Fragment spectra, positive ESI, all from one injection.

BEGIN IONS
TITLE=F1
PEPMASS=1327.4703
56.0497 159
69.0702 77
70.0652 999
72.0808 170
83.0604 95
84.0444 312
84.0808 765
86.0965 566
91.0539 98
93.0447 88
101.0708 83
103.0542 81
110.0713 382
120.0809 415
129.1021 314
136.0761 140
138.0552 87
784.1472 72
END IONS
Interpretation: Low-mass fragments fit 138.0552 C7H8NO2+, 136.0761 C8H10NO+, 129.1021 C6H13N2O+, 120.0809 C8H10N+, 110.0713 C5H8N3+, 103.0542 C8H7+, 101.0708 C4H9N2O+, 93.0447 C5H5N2+, 91.0539 C7H7+, 86.0965 C5H12N+, 84.0808 C5H10N+, 84.0444 C4H6NO+, 83.0604 C4H7N2+, 72.0808 C4H10N+, 70.0652 C4H8N+, 69.0702 C5H9+, 56.0497 C3H6N+. Possible markers: 120.0809 (phenylalanine immonium), 110.0713 (histidine immonium), 86.0965 (leucine or isoleucine immonium). RT = 346 s

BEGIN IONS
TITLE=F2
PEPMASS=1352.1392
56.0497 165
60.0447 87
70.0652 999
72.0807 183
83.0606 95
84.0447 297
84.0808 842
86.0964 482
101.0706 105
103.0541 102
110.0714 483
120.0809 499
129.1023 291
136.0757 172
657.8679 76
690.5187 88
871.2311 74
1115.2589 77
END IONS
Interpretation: Low-mass fragments fit 136.0757 C8H10NO+, 129.1023 C6H13N2O+, 120.0809 C8H10N+, 110.0714 C5H8N3+, 103.0541 C8H7+, 101.0706 C4H9N2O+, 86.0964 C5H12N+, 84.0808 C5H10N+, 84.0447 C4H6NO+, 83.0606 C4H7N2+, 72.0807 C4H10N+, 70.0652 C4H8N+, 60.0447 C2H6NO+, 56.0497 C3H6N+. Possible markers: 136.0757 (tyrosine immonium), 120.0809 (phenylalanine immonium), 110.0714 (histidine immonium). RT = 351 s

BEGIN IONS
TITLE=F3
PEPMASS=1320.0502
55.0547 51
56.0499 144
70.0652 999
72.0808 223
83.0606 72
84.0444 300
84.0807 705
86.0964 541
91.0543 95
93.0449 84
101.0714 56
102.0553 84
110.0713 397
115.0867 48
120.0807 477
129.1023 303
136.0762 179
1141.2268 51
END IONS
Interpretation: Low-mass fragments fit 136.0762 C8H10NO+, 129.1023 C6H13N2O+, 120.0807 C8H10N+, 110.0713 C5H8N3+, 102.0553 C4H8NO2+, 101.0714 C4H9N2O+, 93.0449 C5H5N2+, 91.0543 C7H7+, 86.0964 C5H12N+, 84.0807 C5H10N+, 84.0444 C4H6NO+, 83.0606 C4H7N2+, 72.0808 C4H10N+, 70.0652 C4H8N+, 56.0499 C3H6N+, 55.0547 C4H7+. Possible markers: 136.0762 (tyrosine immonium), 120.0807 (phenylalanine immonium), 110.0713 (histidine immonium). RT = 361 s

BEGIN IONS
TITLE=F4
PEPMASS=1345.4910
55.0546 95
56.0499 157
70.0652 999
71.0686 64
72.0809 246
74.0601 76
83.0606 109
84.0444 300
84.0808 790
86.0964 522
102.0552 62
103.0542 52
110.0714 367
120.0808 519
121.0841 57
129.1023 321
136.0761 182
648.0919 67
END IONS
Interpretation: Low-mass fragments fit 136.0761 C8H10NO+, 129.1023 C6H13N2O+, 120.0808 C8H10N+, 110.0714 C5H8N3+, 103.0542 C8H7+, 102.0552 C4H8NO2+, 86.0964 C5H12N+, 84.0808 C5H10N+, 84.0444 C4H6NO+, 83.0606 C4H7N2+, 74.0601 C3H8NO+, 72.0809 C4H10N+, 70.0652 C4H8N+, 56.0499 C3H6N+, 55.0546 C4H7+. Possible markers: 136.0761 (tyrosine immonium), 120.0808 (phenylalanine immonium), 110.0714 (histidine immonium). RT = 385 s

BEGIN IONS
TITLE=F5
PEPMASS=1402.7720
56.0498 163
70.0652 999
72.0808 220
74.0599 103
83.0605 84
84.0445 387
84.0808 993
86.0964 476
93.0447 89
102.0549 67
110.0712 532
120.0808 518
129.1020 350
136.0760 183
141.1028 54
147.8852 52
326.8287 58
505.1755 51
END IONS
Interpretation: Low-mass fragments fit 141.1028 C7H13N2O+, 136.0760 C8H10NO+, 129.1020 C6H13N2O+, 120.0808 C8H10N+, 110.0712 C5H8N3+, 102.0549 C4H8NO2+, 93.0447 C5H5N2+, 86.0964 C5H12N+, 84.0808 C5H10N+, 84.0445 C4H6NO+, 83.0605 C4H7N2+, 74.0599 C3H8NO+, 72.0808 C4H10N+, 70.0652 C4H8N+, 56.0498 C3H6N+. Possible markers: 136.0760 (tyrosine immonium), 120.0808 (phenylalanine immonium), 110.0712 (histidine immonium). RT = 387 s

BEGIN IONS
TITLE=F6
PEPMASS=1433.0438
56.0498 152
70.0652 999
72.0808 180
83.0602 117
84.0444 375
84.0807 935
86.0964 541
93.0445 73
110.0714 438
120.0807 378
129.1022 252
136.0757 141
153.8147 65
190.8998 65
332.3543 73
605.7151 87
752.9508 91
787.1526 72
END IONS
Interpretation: Low-mass fragments fit 136.0757 C8H10NO+, 129.1022 C6H13N2O+, 120.0807 C8H10N+, 110.0714 C5H8N3+, 93.0445 C5H5N2+, 86.0964 C5H12N+, 84.0807 C5H10N+, 84.0444 C4H6NO+, 83.0602 C4H7N2+, 72.0808 C4H10N+, 70.0652 C4H8N+, 56.0498 C3H6N+. Possible markers: 120.0807 (phenylalanine immonium), 110.0714 (histidine immonium), 86.0964 (leucine or isoleucine immonium). RT = 411 s

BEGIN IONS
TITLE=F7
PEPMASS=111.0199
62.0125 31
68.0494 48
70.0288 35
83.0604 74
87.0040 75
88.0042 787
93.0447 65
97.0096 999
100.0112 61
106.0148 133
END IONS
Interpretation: Unknown. RT = 442 s

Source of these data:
Sample origin: Mus musculus
Instrument: Q Exactive
This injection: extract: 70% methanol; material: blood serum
Dataset: BAAT knockout mouse metabolome
Keywords: Mouse, bile acid, BAAT
MassIVE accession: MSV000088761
